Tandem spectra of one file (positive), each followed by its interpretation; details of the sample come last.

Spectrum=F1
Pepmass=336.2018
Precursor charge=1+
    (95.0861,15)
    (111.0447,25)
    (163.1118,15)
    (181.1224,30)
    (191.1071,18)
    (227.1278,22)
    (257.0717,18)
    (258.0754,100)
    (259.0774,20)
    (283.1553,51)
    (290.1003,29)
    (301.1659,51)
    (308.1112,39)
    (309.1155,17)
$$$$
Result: Losses from the precursor: H2O + NH3 to 301.1659. Fragments with one fitting formula: 111.0447 C6H7O2+, 95.0861 C7H11+. Retention 11.4 min.

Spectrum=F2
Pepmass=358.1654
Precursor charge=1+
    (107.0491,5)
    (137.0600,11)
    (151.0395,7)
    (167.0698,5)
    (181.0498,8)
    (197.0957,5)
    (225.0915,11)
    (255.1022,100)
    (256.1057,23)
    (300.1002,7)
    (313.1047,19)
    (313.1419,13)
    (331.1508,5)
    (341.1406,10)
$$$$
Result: Tentative composition C20H24NO5+. Retention 11.4 min.
Assigned peaks: 341.1406 C20H21O5+ (loss of NH3); 255.1022 C16H15O3+ (loss of C4H9NO2); 225.0915 C15H13O2+ (loss of C5H11NO3); 181.0498 C9H9O4+ (loss of C11H15NO); 151.0395 C8H7O3+; 137.0600 C8H9O2+; 107.0491 C7H7O+

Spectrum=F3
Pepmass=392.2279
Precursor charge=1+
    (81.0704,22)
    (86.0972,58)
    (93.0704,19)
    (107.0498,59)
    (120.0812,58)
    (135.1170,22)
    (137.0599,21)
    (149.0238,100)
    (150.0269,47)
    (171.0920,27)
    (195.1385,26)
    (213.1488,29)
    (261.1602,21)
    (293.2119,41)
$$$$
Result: Fragments with one fitting formula: 149.0238 C8H5O3+, 120.0812 C8H10N+, 107.0498 C7H7O+, 93.0704 C7H9+, 86.0972 C5H12N+, 81.0704 C6H9+. Commonly read as 149.0238 (phthalate), 120.0812 (phenylalanine immonium), 86.0972 (leucine or isoleucine immonium), though other structures fit. Retention 11.4 min.

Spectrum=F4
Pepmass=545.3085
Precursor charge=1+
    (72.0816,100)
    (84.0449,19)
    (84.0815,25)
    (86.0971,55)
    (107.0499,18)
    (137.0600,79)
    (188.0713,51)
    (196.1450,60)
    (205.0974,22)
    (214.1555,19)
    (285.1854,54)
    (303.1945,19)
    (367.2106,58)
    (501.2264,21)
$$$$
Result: Fragments with one fitting formula: 107.0499 C7H7O+, 86.0971 C5H12N+, 84.0815 C5H10N+, 84.0449 C4H6NO+. Commonly read as 86.0971 (leucine or isoleucine immonium), 84.0815 (lysine or pipecolate immonium), 84.0449 (glutamate or glutamine fragment), though other structures fit. Retention 11.4 min.

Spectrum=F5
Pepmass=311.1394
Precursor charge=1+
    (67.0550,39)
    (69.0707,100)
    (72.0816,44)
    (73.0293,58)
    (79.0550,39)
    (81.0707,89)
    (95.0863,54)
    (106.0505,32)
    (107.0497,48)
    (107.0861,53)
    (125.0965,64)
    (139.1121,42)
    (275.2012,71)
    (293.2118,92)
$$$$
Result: Fragments with one fitting formula: 139.1121 C9H15O+, 125.0965 C8H13O+, 107.0861 C8H11+, 107.0497 C7H7O+, 106.0505 C3H8NO3+, 95.0863 C7H11+, 81.0707 C6H9+, 79.0550 C6H7+, 73.0293 C3H5O2+, 72.0816 C4H10N+, 69.0707 C5H9+, 67.0550 C5H7+. Retention 11.4 min.

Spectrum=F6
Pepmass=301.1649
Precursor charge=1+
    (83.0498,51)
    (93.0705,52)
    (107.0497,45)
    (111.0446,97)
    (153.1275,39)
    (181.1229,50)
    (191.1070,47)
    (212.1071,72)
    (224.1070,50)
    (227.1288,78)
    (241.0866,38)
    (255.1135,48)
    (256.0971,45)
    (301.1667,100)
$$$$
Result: Fragments with one fitting formula: 111.0446 C6H7O2+, 107.0497 C7H7O+, 93.0705 C7H9+, 83.0498 C5H7O+. Retention 11.4 min.

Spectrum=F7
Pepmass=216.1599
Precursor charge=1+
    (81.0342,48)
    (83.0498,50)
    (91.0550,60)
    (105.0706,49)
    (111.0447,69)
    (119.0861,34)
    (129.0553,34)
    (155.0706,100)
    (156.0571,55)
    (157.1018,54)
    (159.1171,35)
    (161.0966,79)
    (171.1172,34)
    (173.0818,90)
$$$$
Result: Tentative composition C11H22NO3+. Retention 11.4 min.

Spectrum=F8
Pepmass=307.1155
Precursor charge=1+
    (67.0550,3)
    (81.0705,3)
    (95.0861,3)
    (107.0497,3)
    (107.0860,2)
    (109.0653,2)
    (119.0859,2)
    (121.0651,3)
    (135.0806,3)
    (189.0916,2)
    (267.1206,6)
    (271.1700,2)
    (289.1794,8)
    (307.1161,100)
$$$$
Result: Likely formula C14H20O6 ([M+Na]+, ion C14H20NaO6+). Retention 11.4 min.
Assigned peaks: 307.1161 C14H20NaO6+ precursor; 189.0916 C12H13O2+ (loss of C2H7NaO4); 135.0806 C9H11O+ (loss of C5H9NaO5); 121.0651 C8H9O+ (loss of C6H11NaO5); 119.0859 C9H11+ (loss of C5H9NaO6); 109.0653 C7H9O+ (loss of C7H11NaO5); 107.0860 C8H11+; 107.0497 C7H7O+; 95.0861 C7H11+; 81.0705 C6H9+; 67.0550 C5H7+

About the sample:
Organism: Cyrtopodium glutiniferum
Instrument: Q Exactive Plus
Preparation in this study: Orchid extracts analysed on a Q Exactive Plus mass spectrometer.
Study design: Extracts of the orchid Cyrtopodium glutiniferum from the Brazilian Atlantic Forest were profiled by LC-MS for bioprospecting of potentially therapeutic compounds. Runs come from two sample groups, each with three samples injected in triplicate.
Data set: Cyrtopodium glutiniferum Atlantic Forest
